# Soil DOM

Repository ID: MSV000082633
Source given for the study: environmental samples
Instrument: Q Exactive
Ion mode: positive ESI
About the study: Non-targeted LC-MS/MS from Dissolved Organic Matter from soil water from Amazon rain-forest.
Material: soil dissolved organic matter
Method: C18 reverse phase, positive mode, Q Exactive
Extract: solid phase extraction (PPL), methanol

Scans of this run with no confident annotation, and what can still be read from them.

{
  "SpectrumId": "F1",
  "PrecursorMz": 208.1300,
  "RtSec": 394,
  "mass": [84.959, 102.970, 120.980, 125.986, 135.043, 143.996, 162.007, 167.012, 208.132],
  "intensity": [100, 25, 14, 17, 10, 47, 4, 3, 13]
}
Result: Best ion formula, uncertain: C10H19NNaO2+. This ion alone may not settle the call. Some main peaks are unassigned, so the spectrum may be mixed.

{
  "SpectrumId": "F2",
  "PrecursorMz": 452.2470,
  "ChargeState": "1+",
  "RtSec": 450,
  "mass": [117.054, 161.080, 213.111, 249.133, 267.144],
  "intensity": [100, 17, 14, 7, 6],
  "ann": ["C5H9O3+", "C7H13O4+", "C11H17O4+", "C11H21O6+", "C11H23O7+"]
}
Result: Best ion formula, uncertain: C20H38NO10+.

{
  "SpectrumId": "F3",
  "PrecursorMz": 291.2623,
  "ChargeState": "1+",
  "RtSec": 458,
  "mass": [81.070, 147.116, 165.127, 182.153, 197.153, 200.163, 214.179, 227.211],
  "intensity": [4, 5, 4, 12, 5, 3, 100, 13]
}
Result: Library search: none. Formula candidates: C15H35N2O3+, score 0.20.

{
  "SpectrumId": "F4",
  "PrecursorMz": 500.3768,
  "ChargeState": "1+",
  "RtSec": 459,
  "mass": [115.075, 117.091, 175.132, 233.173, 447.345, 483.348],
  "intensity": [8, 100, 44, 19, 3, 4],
  "ann": ["C6H11O2+", "C6H13O2+", "C9H19O3+", "C12H25O4+", "", ""]
}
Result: [M+NH4]+ of C24H50O9, probably PPG (8), CC(O)COC(C)COC(C)COC(C)COC(C)COC(C)COC(C)COC(C)CO.
Ranked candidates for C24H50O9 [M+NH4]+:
- 77% PPG (8), CC(O)COC(C)COC(C)COC(C)COC(C)COC(C)COC(C)COC(C)CO
- 5% OCCCOCCCOCCCOCCCOCCCOCCCOCCCOCCCO
- 4% CC(O)COC(C)COC(C)COC(C)COCC(C)OCC(C)OCC(C)OCC(C)O
- 14% none of these

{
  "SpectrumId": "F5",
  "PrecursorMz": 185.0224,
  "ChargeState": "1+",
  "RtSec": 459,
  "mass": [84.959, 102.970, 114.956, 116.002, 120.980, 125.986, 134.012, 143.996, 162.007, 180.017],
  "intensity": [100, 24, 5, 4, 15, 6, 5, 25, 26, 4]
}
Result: Probably not a sample metabolite as such: calcium adduct ion, CaC5H9N2O3+.

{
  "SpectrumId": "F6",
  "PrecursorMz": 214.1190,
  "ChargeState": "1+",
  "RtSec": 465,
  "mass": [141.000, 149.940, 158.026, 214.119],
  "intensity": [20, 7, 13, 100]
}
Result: The ion is C12H17NNaO+. This ion alone may not settle the call.

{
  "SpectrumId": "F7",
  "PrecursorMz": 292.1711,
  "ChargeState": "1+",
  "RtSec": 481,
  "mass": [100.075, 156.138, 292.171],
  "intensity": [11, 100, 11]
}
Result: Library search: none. Formula candidates: C17H26NOS+, score 0.29. Fragments with one fitting formula: 156.138 C9H18NO+, 100.075 C5H10NO+.

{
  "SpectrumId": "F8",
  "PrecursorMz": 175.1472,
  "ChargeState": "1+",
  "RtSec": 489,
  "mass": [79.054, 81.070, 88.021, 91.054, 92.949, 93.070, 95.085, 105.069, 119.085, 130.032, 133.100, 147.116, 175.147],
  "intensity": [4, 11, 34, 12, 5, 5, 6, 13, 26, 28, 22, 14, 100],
  "ann": ["C6H7+", "C6H9+", "", "C7H7+", "", "C7H9+", "C7H11+", "C8H9+", "C9H11+", "", "C10H13+", "C11H15+", "C13H19+ precursor"]
}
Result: The ion is C13H19+. This scan alone may not settle the call.

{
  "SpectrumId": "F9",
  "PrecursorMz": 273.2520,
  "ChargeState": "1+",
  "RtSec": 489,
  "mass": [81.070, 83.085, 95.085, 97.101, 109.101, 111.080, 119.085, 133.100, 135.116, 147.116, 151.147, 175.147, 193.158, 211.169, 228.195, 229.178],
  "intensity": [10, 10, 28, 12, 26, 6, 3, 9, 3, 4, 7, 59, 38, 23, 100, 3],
  "ann": ["C6H9+", "C6H11+", "C7H11+", "C7H13+", "C8H13+", "C7H11O+", "", "C10H13+", "", "", "", "", "", "", "C13H26NO2+", ""]
}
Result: Best ion formula, uncertain: C15H33N2O2+. This ion alone may not settle the call.

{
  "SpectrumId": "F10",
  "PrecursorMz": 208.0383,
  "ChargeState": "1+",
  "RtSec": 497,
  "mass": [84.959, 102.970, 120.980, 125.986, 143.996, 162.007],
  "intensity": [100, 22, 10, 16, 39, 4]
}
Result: Probably not a sample metabolite as such: calcium adduct ion, CaC7H10N3O2+.

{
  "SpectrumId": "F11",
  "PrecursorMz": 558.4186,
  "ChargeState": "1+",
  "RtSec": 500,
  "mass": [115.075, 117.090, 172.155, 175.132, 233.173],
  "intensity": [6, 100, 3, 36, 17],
  "ann": ["C6H11O2+", "C6H13O2+", "", "C9H19O3+", "C12H25O4+"]
}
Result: Tentatively PPG (9), CC(O)COC(C)COC(C)COC(C)COC(C)COC(C)COC(C)COC(C)COC(C)CO (C27H56O10, [M+NH4]+). Likely class: Organooxygen compounds.
Ranked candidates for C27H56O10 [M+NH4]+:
- 66% PPG (9), CC(O)COC(C)COC(C)COC(C)COC(C)COC(C)COC(C)COC(C)COC(C)CO
- 34% none of these

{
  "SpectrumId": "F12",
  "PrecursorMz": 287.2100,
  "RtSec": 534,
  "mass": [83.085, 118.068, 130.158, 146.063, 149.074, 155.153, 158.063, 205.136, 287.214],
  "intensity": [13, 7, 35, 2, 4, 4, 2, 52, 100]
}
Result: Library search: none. No formula scored well. Fragments with one fitting formula: 155.153 C9H19N2+, 130.158 C8H20N+, 83.085 C6H11+.

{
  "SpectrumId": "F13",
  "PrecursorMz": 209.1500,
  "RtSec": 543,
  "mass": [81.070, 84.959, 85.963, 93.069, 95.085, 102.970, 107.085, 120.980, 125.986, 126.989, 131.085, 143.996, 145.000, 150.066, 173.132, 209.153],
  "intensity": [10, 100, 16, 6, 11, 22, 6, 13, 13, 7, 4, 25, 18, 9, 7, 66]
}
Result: Best ion formula, uncertain: C13H21O2+. Some main peaks are unassigned, so the spectrum may be mixed.

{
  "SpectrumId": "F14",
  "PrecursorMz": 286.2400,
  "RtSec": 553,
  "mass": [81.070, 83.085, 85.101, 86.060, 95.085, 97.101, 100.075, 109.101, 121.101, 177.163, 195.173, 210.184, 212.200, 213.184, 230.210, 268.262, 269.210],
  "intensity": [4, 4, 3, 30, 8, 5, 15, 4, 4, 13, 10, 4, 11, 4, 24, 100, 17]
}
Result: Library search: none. No formula scored well. Fragments with one fitting formula: 86.060 C4H8NO+.

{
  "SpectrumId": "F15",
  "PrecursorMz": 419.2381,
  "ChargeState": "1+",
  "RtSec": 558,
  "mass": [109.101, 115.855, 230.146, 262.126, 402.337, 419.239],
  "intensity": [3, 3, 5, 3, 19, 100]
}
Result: The ion is C22H36NaO6+. This ion alone may not settle the call.

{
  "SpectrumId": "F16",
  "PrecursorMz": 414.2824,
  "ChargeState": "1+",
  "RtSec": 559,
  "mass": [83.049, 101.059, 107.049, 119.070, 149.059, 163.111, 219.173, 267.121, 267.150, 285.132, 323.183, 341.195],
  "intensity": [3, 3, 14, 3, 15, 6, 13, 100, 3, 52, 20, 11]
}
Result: The ion is C22H40NO6+. Some main peaks are unassigned, so the spectrum may be mixed.
